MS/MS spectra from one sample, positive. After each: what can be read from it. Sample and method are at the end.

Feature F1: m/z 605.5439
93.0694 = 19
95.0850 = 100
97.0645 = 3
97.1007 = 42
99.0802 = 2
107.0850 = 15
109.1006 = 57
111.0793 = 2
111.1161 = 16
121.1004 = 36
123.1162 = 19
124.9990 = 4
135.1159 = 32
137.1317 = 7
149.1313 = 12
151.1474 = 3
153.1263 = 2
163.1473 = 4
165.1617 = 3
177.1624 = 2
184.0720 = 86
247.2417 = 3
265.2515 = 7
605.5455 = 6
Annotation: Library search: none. Formula: undetermined. Fragments with one fitting formula: 149.1313 C11H17+, 137.1317 C10H17+, 135.1159 C10H15+, 123.1162 C9H15+, 121.1004 C9H13+, 111.1161 C8H15+, 109.1006 C8H13+, 107.0850 C8H11+, 97.1007 C7H13+, 95.0850 C7H11+, 93.0694 C7H9+. Eluted at 52.1 min.

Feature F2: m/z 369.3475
95.0851 = 7 (C7H11+)
97.1007 = 3 (C7H13+)
109.1007 = 8 (C8H13+)
121.1006 = 4 (C9H13+)
123.1163 = 5 (C9H15+)
133.1005 = 3 (C10H13+)
135.1161 = 13 (C10H15+)
147.1161 = 16 (C11H15+)
149.1317 = 7 (C11H17+)
161.1316 = 17 (C12H17+)
163.1472 = 4 (C12H19+)
175.1470 = 9 (C13H19+)
189.1626 = 5 (C14H21+)
201.1625 = 3 (C15H21+)
203.1782 = 5 (C15H23+)
205.1939 = 3 (C15H25+)
215.1780 = 6 (C16H23+)
217.1937 = 3 (C16H25+)
219.2093 = 4 (C16H27+)
229.1938 = 4 (C17H25+)
233.2251 = 5 (C17H29+)
243.2092 = 8 (C18H27+)
247.2407 = 3 (C18H31+)
257.2249 = 5 (C19H29+)
259.2405 = 7 (C19H31+)
273.2563 = 4 (C20H33+)
287.2716 = 5 (C21H35+)
369.3495 = 100 (C27H45+ precursor)
Annotation: Tentatively Cholesterol, CC(C)CCCC(C)C1CCC2C3CC=C4CC(O)CCC4(C)C3CCC12C or a related isomer (C27H46O, [M+H-H2O]+). Class: Steroids and steroid derivatives. Eluted at 50.3 min.
Chance of each structure for C27H46O [M+H-H2O]+: Cholesterol, CC(C)CCCC(C)C1CCC2C3CC=C4CC(O)CCC4(C)C3CCC12C 0.31; other 0.69

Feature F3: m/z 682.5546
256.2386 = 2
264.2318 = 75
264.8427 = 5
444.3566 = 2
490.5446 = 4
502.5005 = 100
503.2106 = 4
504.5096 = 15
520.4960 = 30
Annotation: Reads as inorganic or metal-containing ion. Eluted at 51.6 min.

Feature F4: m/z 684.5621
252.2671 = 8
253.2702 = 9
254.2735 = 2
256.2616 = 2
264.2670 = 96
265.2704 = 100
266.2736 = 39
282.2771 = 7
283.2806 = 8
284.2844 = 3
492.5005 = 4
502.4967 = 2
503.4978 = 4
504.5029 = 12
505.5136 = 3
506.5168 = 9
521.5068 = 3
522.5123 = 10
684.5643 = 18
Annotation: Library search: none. Formula: undetermined. Neutral losses: C6H10O5 to 522.5123, C6H12O6 to 504.5029. Eluted at 51.8 min.

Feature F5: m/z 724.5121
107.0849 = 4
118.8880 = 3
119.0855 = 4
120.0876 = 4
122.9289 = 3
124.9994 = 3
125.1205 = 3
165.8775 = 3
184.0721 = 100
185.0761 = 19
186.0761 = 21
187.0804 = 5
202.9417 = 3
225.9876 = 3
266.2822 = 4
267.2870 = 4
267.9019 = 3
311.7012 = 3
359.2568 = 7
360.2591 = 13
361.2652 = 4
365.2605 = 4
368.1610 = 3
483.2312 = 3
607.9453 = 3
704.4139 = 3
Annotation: Ion formula probably C41H73NO7P+. The selected precursor is its M+2 isotope peak. Eluted at 52.6 min.

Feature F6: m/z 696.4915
238.2094 = 3
336.2141 = 100 (C19H30NO4+)
336.9052 = 5
361.2264 = 38
678.4833 = 16 (C39H69NO6P+)
Annotation: Ion C39H71NO7P+, likely [M+H]+ of C39H70NO7P; structure open. Class: Glycerophospholipids. This scan alone may not settle the call. Eluted at 50.9 min.

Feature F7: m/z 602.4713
91.0536 = 13 (C7H7+)
93.0693 = 11 (C7H9+)
95.0849 = 26 (C7H11+)
97.1010 = 4 (C7H13+)
105.0693 = 8 (C8H9+)
107.0848 = 10 (C8H11+)
109.1004 = 18 (C8H13+)
117.0695 = 6 (C9H9+)
119.0847 = 14 (C9H11+)
121.0999 = 6 (C9H13+)
123.1165 = 4
129.0693 = 6 (C10H9+)
131.0853 = 10 (C10H11+)
133.0998 = 8 (C10H13+)
143.0849 = 4 (C11H11+)
145.0998 = 15 (C11H13+)
147.1159 = 5 (C11H15+)
159.1154 = 7 (C12H15+)
161.1296 = 4
169.0990 = 5
171.1147 = 8
173.1307 = 7 (C13H17+)
183.1731 = 9 (C12H23O+)
185.1297 = 7
201.1832 = 17 (C12H25O2+)
213.1613 = 6
257.2089 = 100 (C15H29O3+)
385.2682 = 5
Annotation: Ion formula probably C37H64NO5+. Eluted at 50.9 min.

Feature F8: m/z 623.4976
131.0366 = 7
141.0451 = 7
143.0316 = 10
145.0329 = 9
155.0223 = 8
157.0309 = 8
159.0454 = 9
161.0854 = 7
169.0578 = 10
171.0596 = 10
173.0684 = 8
181.0657 = 7
183.0546 = 13
185.1041 = 10
197.0616 = 9
199.0974 = 9
201.1039 = 11
209.0922 = 7
211.1016 = 9
213.1283 = 9
223.1722 = 8
225.1073 = 8
239.1859 = 19
293.2528 = 6
297.2874 = 7
313.2355 = 100 (C18H33O4+)
313.9041 = 6
367.2373 = 12
Annotation: Ion C41H67O4+, likely [M+H-H2O]+ of C41H68O5; structure open. Class: Glycerolipids. This scan alone may not settle the call. Eluted at 52.2 min.

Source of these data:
Sample origin: Mus musculus
Method: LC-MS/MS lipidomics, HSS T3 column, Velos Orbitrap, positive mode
Material: lung
Strain: C57BL/6J
Title: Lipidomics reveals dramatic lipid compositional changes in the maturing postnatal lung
